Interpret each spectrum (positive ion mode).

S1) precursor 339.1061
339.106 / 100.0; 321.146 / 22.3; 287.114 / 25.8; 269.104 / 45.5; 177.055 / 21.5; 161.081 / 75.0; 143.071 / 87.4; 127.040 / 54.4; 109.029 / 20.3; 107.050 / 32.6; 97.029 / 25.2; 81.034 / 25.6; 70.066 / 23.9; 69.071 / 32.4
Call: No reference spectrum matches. No confident formula. Fragments with one fitting formula: 161.081 C7H13O4+, 143.071 C7H11O3+, 127.040 C6H7O3+, 109.029 C6H5O2+, 107.050 C7H7O+, 97.029 C5H5O2+, 81.034 C5H5O+, 70.066 C4H8N+, 69.071 C5H9+. Commonly read as 70.066 (proline immonium), though other structures fit. Retention 313 s.

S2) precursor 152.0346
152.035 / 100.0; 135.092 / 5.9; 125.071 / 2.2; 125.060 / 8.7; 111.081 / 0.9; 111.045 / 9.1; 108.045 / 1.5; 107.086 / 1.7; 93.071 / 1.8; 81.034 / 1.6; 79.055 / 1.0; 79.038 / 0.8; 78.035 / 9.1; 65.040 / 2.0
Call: Best ion formula, uncertain: C7H6NO3+. Retention 313 s.

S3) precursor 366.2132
366.214 / 50.8 = C16H32NO8+ (precursor); 349.141 / 39.8; 229.098 / 18.1; 217.098 / 16.7; 205.164 / 16.0; 204.160 / 100.0 = C10H22NO3+; 188.071 / 29.7 = C11H10NO2+; 187.061 / 15.8 = C8H11O5+; 146.060 / 20.9 = C9H8NO+; 144.139 / 79.2 = C8H18NO+; 144.081 / 43.4 = C10H10N+; 126.128 / 23.6 = C8H16N+; 85.029 / 42.0 = C4H5O2+; 69.034 / 14.5 = C4H5O+
Call: Best ion formula, uncertain: C16H32NO8+. This ion alone may not settle the call. Estimated probability 0.51. Retention 314 s.

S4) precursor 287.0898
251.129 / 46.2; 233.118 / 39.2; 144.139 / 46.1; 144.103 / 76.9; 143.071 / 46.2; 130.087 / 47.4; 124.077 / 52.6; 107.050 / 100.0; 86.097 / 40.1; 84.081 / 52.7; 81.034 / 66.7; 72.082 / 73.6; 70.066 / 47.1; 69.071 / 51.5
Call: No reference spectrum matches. No confident formula. Fragments with one fitting formula: 144.103 C7H14NO2+, 130.087 C6H12NO2+, 124.077 C7H10NO+, 107.050 C7H7O+, 86.097 C5H12N+, 84.081 C5H10N+, 81.034 C5H5O+, 72.082 C4H10N+. Commonly read as 86.097 (leucine or isoleucine immonium), 84.081 (lysine or pipecolate immonium), though other structures fit. Retention 315 s.

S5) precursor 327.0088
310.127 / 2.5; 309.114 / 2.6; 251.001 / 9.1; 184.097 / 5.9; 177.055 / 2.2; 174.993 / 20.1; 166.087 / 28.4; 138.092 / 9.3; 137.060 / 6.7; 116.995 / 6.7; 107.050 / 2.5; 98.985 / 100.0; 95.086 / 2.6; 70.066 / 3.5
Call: Best ion formula, uncertain: C9H19Cl3O4P+. Retention 315 s.

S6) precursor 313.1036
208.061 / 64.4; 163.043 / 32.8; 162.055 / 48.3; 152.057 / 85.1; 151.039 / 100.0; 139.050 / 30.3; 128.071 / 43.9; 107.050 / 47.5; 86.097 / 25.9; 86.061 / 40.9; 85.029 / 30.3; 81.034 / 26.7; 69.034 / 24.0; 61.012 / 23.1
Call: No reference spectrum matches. No confident formula. Fragments with one fitting formula: 151.039 C8H7O3+, 128.071 C6H10NO2+, 107.050 C7H7O+, 86.097 C5H12N+, 86.061 C4H8NO+, 85.029 C4H5O2+, 81.034 C5H5O+, 69.034 C4H5O+. Commonly read as 86.097 (leucine or isoleucine immonium), though other structures fit. Retention 316 s.

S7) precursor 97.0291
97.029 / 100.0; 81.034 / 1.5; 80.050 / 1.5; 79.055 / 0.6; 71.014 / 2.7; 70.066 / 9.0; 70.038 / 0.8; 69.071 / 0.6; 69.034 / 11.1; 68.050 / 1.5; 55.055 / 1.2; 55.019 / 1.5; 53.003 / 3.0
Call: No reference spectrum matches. No confident formula. Neutral losses: CO to 69.034, C2H2O to 55.019. Fragments with one fitting formula: 81.034 C5H5O+, 69.034 C4H5O+. Retention 316 s.

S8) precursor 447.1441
447.141 / 9.7 = C18H27N2O9S+ (precursor); 429.134 / 9.3; 411.123 / 13.0 = C18H23N2O7S+ loss of 2 H2O; 323.092 / 39.6; 305.081 / 18.5 = C11H17N2O6S+; 269.060 / 9.3 = C11H13N2O4S+; 257.060 / 48.0 = C10H13N2O4S+; 189.033 / 14.7 = C6H9N2O3S+; 179.049 / 9.9 = C5H11N2O3S+; 162.023 / 8.2 = C5H8NO3S+; 107.050 / 100.0 = C7H7O+; 100.022 / 13.4 = C4H6NS+; 96.045 / 9.8 = C5H6NO+; 76.022 / 7.7 = C2H6NS+
Call: Ion C18H27N2O9S+, likely [M+H]+ of C18H26N2O9S; structure open. Estimated probability 0.81. Retention 316 s.

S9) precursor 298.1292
298.127 / 49.7 = C14H20NO6+ (precursor); 280.155 / 36.1; 255.113 / 30.0; 194.118 / 21.2 = C11H16NO2+; 187.002 / 34.4; 137.060 / 20.7 = C8H9O2+; 130.939 / 50.9; 107.050 / 22.3 = C7H7O+; 105.071 / 39.0 = C8H9+; 102.056 / 100.0 = C4H8NO2+; 87.045 / 29.9 = C4H7O2+; 85.029 / 32.2 = C4H5O2+; 81.034 / 20.2 = C5H5O+; 74.061 / 25.4 = C3H8NO+
Call: Best ion formula, uncertain: C14H20NO6+. Estimated probability 0.65. Retention 316 s.

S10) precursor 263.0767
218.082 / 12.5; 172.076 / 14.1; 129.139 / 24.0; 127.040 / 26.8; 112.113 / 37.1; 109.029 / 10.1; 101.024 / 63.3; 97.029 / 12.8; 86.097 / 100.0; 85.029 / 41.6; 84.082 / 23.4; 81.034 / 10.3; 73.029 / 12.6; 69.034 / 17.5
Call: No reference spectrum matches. No confident formula. Neutral losses: C6H10O5 to 101.024. Fragments with one fitting formula: 127.040 C6H7O3+, 109.029 C6H5O2+, 101.024 C4H5O3+, 97.029 C5H5O2+, 85.029 C4H5O2+, 84.082 C5H10N+, 81.034 C5H5O+, 73.029 C3H5O2+, 69.034 C4H5O+. Commonly read as 84.082 (lysine or pipecolate immonium), though other structures fit. Retention 317 s.

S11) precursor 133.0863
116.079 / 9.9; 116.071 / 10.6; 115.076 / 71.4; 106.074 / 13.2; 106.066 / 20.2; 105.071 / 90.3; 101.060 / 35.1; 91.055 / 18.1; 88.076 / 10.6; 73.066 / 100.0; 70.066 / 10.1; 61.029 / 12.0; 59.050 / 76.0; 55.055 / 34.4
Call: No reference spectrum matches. No confident formula. Neutral losses: H2O to 115.076, CH4O to 101.060, C2H4O2 to 73.066. Fragments with one fitting formula: 115.076 C6H11O2+, 101.060 C5H9O2+, 88.076 C4H10NO+, 73.066 C4H9O+. Retention 317 s.

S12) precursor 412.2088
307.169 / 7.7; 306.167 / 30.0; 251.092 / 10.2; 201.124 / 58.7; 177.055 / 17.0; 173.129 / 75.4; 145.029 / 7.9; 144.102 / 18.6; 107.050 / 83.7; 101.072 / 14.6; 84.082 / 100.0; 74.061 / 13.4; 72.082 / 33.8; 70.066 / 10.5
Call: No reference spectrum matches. Ranked ion formulas (unconfirmed): C19H30N3O7+ (score 0.54, explains 78%). Top candidate: [M+H]+ of C19H29N3O7. Under C19H30N3O7+: assigned ions: 306.167 C12H24N3O6+, 251.092 C13H15O5+, 201.124 C9H17N2O3+, 177.055 C10H9O3+, 173.129 C8H17N2O2+, 145.029 C9H5O2+, 144.102 C7H14NO2+, 107.050 C7H7O+, 101.072 C4H9N2O+, 84.082 C5H10N+, 74.061 C3H8NO+, 72.082 C4H10N+, 70.066 C4H8N+. Retention 317 s.

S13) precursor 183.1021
166.086 / 40.8; 165.103 / 100.0; 139.087 / 51.3; 138.091 / 51.2; 137.097 / 48.1 = C9H13O+ loss of CH2O2; 135.092 / 25.1; 123.081 / 49.0 = C8H11O+ loss of C2H4O2; 123.045 / 71.4 = C7H7O2+ loss of C3H8O; 119.086 / 31.6 = C9H11+ loss of CH2O2 + H2O; 95.086 / 48.7 = C7H11+ loss of C3H4O3; 95.050 / 65.4 = C6H7O+ loss of C4H8O2; 81.071 / 24.9 = C6H9+; 79.055 / 30.5 = C6H7+; 67.055 / 28.9 = C5H7+
Call: Ion formula C10H15O3+; adduct and structure open. Estimated probability 0.99. Retention 317 s.

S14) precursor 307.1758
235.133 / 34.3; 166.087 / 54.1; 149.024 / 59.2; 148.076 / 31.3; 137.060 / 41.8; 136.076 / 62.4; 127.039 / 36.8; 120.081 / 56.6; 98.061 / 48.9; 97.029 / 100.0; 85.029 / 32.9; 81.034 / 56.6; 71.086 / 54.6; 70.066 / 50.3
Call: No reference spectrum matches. No confident formula. Fragments with one fitting formula: 148.076 C9H10NO+, 120.081 C8H10N+, 98.061 C5H8NO+, 97.029 C5H5O2+, 85.029 C4H5O2+, 81.034 C5H5O+, 70.066 C4H8N+. Commonly read as 120.081 (phenylalanine immonium), 70.066 (proline immonium), though other structures fit. Retention 318 s.

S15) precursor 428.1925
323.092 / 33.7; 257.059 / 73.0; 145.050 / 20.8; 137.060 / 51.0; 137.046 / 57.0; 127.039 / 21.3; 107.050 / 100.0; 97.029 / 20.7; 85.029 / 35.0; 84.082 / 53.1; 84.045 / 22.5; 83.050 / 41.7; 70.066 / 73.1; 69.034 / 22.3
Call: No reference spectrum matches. No confident formula. Fragments with one fitting formula: 137.046 C5H5N4O+, 107.050 C7H7O+, 97.029 C5H5O2+, 85.029 C4H5O2+, 84.082 C5H10N+, 84.045 C4H6NO+, 83.050 C5H7O+, 70.066 C4H8N+, 69.034 C4H5O+. Commonly read as 84.082 (lysine or pipecolate immonium), 84.045 (glutamate or glutamine fragment), 70.066 (proline immonium), though other structures fit. Retention 318 s.

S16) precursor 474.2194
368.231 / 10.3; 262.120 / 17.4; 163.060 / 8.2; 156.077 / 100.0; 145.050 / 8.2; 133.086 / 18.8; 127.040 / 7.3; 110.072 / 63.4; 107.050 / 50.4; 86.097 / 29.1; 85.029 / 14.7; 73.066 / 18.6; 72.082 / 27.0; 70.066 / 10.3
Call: Ion formula C18H36NO13+; adduct and structure open. This scan alone may not settle the call. Retention 318 s.

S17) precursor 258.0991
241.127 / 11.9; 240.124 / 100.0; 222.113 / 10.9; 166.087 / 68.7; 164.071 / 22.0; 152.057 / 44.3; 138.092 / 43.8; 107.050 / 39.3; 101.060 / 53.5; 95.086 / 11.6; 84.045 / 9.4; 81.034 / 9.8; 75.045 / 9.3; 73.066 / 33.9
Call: Best ion formula, uncertain: C12H12N5O2+. This scan alone may not settle the call. Retention 319 s.

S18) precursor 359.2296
325.114 / 18.1; 254.088 / 10.1; 198.113 / 11.5; 185.165 / 8.5 = C10H21N2O+; 163.061 / 100.0 = C6H11O5+; 145.050 / 38.7 = C6H9O4+; 137.060 / 11.4 = C8H9O2+; 127.040 / 33.6 = C6H7O3+; 107.050 / 9.8 = C7H7O+; 91.040 / 8.4 = C3H7O3+; 86.097 / 35.6 = C5H12N+; 85.029 / 73.1 = C4H5O2+; 72.082 / 17.7 = C4H10N+; 69.034 / 14.6 = C4H5O+
Call: Best ion formula, uncertain: C16H31N4O5+. The call may need more than this one scan. Estimated probability 0.59. Retention 319 s.

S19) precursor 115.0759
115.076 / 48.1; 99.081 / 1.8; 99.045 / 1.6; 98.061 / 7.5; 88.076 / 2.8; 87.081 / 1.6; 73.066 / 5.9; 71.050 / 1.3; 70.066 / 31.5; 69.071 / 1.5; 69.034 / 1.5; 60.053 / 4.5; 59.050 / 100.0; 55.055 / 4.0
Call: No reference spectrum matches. No confident formula. Fragments with one fitting formula: 73.066 C4H9O+, 70.066 C4H8N+. Commonly read as 70.066 (proline immonium), though other structures fit. Retention 320 s.

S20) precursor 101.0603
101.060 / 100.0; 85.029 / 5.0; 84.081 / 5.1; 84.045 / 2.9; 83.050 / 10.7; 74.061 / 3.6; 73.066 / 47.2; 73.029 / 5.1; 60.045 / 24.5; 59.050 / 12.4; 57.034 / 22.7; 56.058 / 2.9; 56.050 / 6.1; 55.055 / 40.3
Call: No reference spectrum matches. No confident formula. Neutral losses: H2O to 83.050, CO to 73.066, C2H2O to 59.050, CH2O2 to 55.055. Fragments with one fitting formula: 85.029 C4H5O2+, 83.050 C5H7O+, 73.066 C4H9O+, 73.029 C3H5O2+. Retention 320 s.

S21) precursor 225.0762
208.098 / 13.3; 207.066 / 33.3 = C11H11O4+ loss of H2O; 193.050 / 30.8 = C10H9O4+ loss of CH4O; 180.042 / 15.2 = C9H8O4+•; 165.055 / 17.8 = C9H9O3+ loss of C2H4O2; 163.112 / 42.5; 151.076 / 13.2 = C9H11O2+ loss of C2H2O3; 137.060 / 100.0 = C8H9O2+ loss of C3H4O3; 125.060 / 30.6 = C7H9O2+; 109.066 / 13.8 = C7H9O+; 107.050 / 11.6 = C7H7O+; 95.050 / 35.6 = C6H7O+; 91.055 / 19.6 = C7H7+; 83.050 / 11.2 = C5H7O+
Call: Ion C11H13O5+, likely [M+H]+ of C11H12O5; structure open. Estimated probability 0.88. Retention 320 s.

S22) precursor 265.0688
265.069 / 60.4 = C11H14NaO6+ (precursor); 248.131 / 11.4; 220.133 / 19.8; 202.123 / 9.3; 178.059 / 9.7; 177.055 / 100.0 = C10H9O3+ loss of CH5NaO3; 160.097 / 10.6; 148.076 / 12.1; 147.068 / 11.4; 145.029 / 44.4 = C9H5O2+; 123.045 / 27.5 = C7H7O2+; 107.050 / 11.1 = C7H7O+; 89.108 / 13.0; 72.082 / 13.5
Call: Best ion formula, uncertain: C11H14NaO6+. This ion alone may not settle the call. Estimated probability 0.61. Retention 320 s.

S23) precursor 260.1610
243.135 / 17.4 = C11H19N2O4+ loss of NH3; 215.046 / 100.0; 197.129 / 7.9 = C10H17N2O2+ loss of CH5NO2; 187.051 / 17.4; 159.077 / 30.6 = C6H11N2O3+; 132.102 / 14.6 = C6H14NO2+; 130.050 / 8.0 = C5H8NO3+; 113.072 / 11.7 = C5H9N2O+; 85.066 / 10.7 = C5H9O+; 85.029 / 29.9 = C4H5O2+; 84.045 / 11.6 = C4H6NO+; 72.082 / 18.4 = C4H10N+; 70.066 / 14.7 = C4H8N+; 57.071 / 8.4 = C4H9+
Call: Best ion formula, uncertain: C11H22N3O4+. The call may need more than this one scan. Estimated probability 0.70. Retention 320 s.

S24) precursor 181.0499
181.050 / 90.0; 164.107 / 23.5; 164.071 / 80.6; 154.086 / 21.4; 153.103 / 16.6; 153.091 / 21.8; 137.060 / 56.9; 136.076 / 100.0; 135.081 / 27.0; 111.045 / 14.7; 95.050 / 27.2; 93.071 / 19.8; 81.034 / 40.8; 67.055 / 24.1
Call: Best ion formula, uncertain: C9H9O4+. Retention 320 s.

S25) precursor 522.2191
325.113 / 11.4; 164.079 / 6.9; 163.076 / 63.2 = C10H11O2+; 163.061 / 32.7 = C6H11O5+; 145.050 / 16.2 = C6H9O4+; 132.053 / 8.2; 131.050 / 100.0 = C9H7O+; 127.040 / 12.9 = C6H7O3+; 103.055 / 12.5 = C8H7+; 97.029 / 4.3 = C5H5O2+; 91.040 / 3.9; 85.029 / 33.2 = C4H5O2+; 72.081 / 4.1; 69.034 / 4.4 = C4H5O+
Call: Tentatively COc1cc(C=CCO)ccc1OC1OC(COC2OC(CO)C(O)C(O)C2O)C(O)C(O)C1O or a related isomer (C22H32O13, [M+NH4]+). Estimated probability 0.52. Retention 320 s.

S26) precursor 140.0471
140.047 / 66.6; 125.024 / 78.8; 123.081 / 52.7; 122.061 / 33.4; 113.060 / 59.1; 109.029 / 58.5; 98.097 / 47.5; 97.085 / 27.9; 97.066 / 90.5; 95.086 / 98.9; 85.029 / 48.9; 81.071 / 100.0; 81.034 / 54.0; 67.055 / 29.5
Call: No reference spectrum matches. No confident formula. Fragments with one fitting formula: 125.024 C6H5O3+, 109.029 C6H5O2+, 85.029 C4H5O2+, 81.034 C5H5O+, 67.055 C5H7+. Retention 321 s.

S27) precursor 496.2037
480.221 / 1.7; 269.159 / 2.6; 235.084 / 1.5; 167.071 / 8.0 = C9H11O3+; 156.077 / 1.4; 138.064 / 9.8; 137.060 / 100.0 = C8H9O2+; 122.037 / 1.9; 120.082 / 1.8; 110.072 / 18.8; 86.097 / 1.7; 85.029 / 2.4; 70.066 / 2.4
Call: Best ion formula, uncertain: C20H34NO13+. Estimated probability 0.51. Retention 321 s.

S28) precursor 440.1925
397.111 / 45.1; 380.114 / 19.3; 233.093 / 23.6; 219.076 / 75.7; 192.040 / 100.0; 183.066 / 87.8 = C9H11O4+; 163.076 / 69.6 = C10H11O2+; 155.071 / 37.2 = C8H11O3+; 131.050 / 72.2 = C9H7O+; 123.044 / 73.2 = C7H7O2+; 95.050 / 22.7 = C6H7O+; 88.076 / 18.5; 72.081 / 18.4; 70.066 / 84.0
Call: Ion formula C21H30NO9+; adduct and structure open. Estimated probability 0.99. Retention 321 s.

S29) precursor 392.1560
259.084 / 95.0 = C11H15O7+; 188.083 / 21.7; 150.027 / 39.3; 149.024 / 86.0 = C8H5O3+; 138.055 / 59.4; 127.040 / 23.0 = C6H7O3+; 123.045 / 100.0 = C7H7O2+; 107.050 / 30.4 = C7H7O+; 97.029 / 22.6 = C5H5O2+; 85.029 / 32.2 = C4H5O2+; 84.082 / 24.0; 81.034 / 22.8 = C5H5O+; 70.066 / 23.4; 69.034 / 28.7 = C4H5O+
Call: Best ion formula, uncertain: C16H26NO10+. Estimated probability 0.79. Retention 321 s.

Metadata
Source: Cyrtopodium glutiniferum
MS platform: Q Exactive Plus
Preparation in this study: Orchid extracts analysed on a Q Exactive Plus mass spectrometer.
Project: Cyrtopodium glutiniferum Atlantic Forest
